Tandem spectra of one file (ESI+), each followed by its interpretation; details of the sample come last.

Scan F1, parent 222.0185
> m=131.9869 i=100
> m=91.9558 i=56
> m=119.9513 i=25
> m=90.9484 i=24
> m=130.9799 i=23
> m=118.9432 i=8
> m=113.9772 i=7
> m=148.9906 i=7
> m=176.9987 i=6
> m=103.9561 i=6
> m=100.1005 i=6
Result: Likely inorganic or metal-containing ion. (p = 0.80). Retention 793 s.

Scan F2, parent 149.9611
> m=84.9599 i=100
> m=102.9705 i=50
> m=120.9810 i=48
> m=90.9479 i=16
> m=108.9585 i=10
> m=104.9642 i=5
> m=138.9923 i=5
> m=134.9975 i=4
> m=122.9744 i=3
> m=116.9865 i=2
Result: Likely inorganic or metal-containing ion. (p = 0.80). Retention 772 s.

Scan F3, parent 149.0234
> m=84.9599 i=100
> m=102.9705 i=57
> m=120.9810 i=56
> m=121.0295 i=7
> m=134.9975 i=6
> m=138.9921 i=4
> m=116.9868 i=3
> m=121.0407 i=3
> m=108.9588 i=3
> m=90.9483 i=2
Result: Likely inorganic or metal-containing ion. A better scan would help confirm this. (p = 0.78). Retention 789 s.

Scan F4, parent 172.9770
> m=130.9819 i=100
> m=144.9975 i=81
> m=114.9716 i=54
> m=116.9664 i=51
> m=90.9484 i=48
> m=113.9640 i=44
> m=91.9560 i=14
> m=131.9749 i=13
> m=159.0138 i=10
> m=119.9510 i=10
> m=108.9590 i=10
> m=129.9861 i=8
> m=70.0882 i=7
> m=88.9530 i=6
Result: Likely inorganic or metal-containing ion. (p = 0.80). Retention 761 s.

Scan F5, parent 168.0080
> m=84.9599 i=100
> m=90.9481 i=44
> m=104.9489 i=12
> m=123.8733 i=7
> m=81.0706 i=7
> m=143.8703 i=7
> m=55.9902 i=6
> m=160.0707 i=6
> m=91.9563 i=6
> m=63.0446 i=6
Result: Likely inorganic or metal-containing ion. (p = 0.80). Retention 768 s.

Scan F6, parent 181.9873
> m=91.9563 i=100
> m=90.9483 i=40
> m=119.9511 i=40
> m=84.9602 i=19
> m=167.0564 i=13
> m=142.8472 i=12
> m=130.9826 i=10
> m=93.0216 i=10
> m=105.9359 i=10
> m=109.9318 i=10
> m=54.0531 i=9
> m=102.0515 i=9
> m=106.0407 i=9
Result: Likely inorganic or metal-containing ion. (p = 0.65). Retention 815 s.

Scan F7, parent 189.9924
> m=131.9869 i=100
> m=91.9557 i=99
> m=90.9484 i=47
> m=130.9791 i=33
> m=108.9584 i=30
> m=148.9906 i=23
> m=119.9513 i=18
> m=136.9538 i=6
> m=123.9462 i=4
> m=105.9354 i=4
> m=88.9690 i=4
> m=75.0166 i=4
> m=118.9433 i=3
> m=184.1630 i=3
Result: Likely inorganic or metal-containing ion. (p = 0.80). Retention 815 s.

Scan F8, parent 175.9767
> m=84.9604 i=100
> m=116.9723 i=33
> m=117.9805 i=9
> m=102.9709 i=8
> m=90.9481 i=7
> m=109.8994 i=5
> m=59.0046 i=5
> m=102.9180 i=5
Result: Likely inorganic or metal-containing ion. (p = 0.80). Retention 836 s.

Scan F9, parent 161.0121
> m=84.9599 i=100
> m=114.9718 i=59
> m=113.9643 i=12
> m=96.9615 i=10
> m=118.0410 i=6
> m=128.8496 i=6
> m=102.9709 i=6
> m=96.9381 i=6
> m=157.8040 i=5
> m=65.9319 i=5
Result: Likely inorganic or metal-containing ion. (p = 0.80). Retention 809 s.

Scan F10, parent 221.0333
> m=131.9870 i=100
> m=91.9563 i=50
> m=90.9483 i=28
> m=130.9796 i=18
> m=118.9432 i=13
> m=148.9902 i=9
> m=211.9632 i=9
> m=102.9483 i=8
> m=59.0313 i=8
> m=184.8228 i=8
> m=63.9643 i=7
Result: Likely inorganic or metal-containing ion. (p = 0.65). Retention 762 s.

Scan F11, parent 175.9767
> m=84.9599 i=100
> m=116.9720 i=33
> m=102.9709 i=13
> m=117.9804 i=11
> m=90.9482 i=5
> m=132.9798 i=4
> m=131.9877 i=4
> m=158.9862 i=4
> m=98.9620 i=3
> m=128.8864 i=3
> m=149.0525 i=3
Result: Likely inorganic or metal-containing ion. (p = 0.80). Retention 809 s.

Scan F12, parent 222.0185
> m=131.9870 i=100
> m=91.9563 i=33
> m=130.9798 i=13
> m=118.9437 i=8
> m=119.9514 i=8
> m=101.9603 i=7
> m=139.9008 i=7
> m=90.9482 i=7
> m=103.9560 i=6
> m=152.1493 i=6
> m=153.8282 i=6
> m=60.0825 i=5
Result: Likely inorganic or metal-containing ion. (p = 0.80). Retention 817 s.

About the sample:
Instrument: Thermo Fusion
Sample metadata: run type: blank
Data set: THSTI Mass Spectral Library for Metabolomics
